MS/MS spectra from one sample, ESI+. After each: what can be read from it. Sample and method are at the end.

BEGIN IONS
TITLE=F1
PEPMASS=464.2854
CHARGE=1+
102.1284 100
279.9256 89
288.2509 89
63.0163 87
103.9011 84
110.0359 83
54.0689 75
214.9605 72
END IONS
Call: Ion formula probably C22H42NO9+. A better scan would help confirm this. Some main peaks are unassigned, so the spectrum may be mixed. RT 0.6 min. Energy setting: 30.

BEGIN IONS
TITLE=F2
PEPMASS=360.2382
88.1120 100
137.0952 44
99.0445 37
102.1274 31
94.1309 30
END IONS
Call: Ion formula probably C18H34NO6+. Confidence 0.54. The spectrum may be mixed. RT 0.6 min. Energy setting: 30.
Assigned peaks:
- 88.1120 C5H14N+
- 99.0445 C5H7O2+
- 102.1274 C6H16N+
- 137.0952 C9H13O+

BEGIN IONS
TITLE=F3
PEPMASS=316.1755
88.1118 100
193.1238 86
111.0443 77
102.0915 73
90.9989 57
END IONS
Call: Composition C15H26NO6+; not identified further. A better scan would help confirm this. Confidence 0.91. The spectrum may be mixed. RT 0.6 min. Energy setting: 30.
Assigned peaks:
- 88.1118 C5H14N+
- 102.0915 C5H12NO+
- 111.0443 C6H7O2+

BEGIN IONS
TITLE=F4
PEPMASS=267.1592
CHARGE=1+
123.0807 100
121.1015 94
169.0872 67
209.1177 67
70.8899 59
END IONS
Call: Ion formula probably C15H23O4+. Confidence 0.89. RT 0.6 min. Energy setting: 30.
Ranked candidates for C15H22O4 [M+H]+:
- CC(=O)C=CC12OC1(C)C(OC(C)=O)CCC2(C)C 18%
- something else 82%
Assigned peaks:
- 121.1015 C9H13+
- 123.0807 C8H11O+
- 209.1177 C12H17O3+

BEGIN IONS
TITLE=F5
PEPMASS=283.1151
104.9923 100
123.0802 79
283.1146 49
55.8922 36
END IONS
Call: Composition C12H20NaO6+; not identified further. This ion alone may not settle the call. The spectrum may be mixed. RT 0.6 min. Energy setting: 30.

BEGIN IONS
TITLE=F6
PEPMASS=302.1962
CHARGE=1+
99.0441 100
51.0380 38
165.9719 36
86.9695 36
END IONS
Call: Ion formula probably C15H28NO5+. Some main peaks are unassigned, so the spectrum may be mixed. RT 0.6 min. Energy setting: 30.

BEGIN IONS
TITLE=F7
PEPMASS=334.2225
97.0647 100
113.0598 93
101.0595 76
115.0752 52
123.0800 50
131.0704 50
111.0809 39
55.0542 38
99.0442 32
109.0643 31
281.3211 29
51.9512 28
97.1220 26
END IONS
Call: Likely formula C16H28O6 ([M+NH4]+, ion C16H32NO6+). Confidence 0.75. The spectrum may be mixed. RT 0.6 min. Energy setting: 30.
Assigned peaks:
- 55.0542 C4H7+
- 97.0647 C6H9O+
- 99.0442 C5H7O2+
- 101.0595 C5H9O2+
- 109.0643 C7H9O+
- 111.0809 C7H11O+
- 113.0598 C6H9O2+
- 115.0752 C6H11O2+
- 123.0800 C8H11O+
- 131.0704 C6H11O3+

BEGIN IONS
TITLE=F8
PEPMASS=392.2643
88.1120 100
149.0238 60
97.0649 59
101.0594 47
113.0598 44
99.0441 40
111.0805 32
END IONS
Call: Ion formula probably C19H38NO7+. Confidence 0.51. The spectrum may be mixed. RT 0.6 min. Energy setting: 30.
Assigned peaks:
- 88.1120 C5H14N+
- 97.0649 C6H9O+
- 99.0441 C5H7O2+
- 101.0594 C5H9O2+
- 111.0805 C7H11O+
- 113.0598 C6H9O2+
- 149.0238 C8H5O3+

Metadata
Sample origin: Caenorhabditis elegans
MS platform: Thermo Orbitrap ID-X Tribrid
Method: positive mode lipidomics, C18
Genotype: osm-8(dr170) mutant
Material: whole worms (day 1 adults)
Time: day 1 adult
Medium: NGM plates with OP50, 51 mM NaCl
This injection: sample source: C.Elegans tissue
Data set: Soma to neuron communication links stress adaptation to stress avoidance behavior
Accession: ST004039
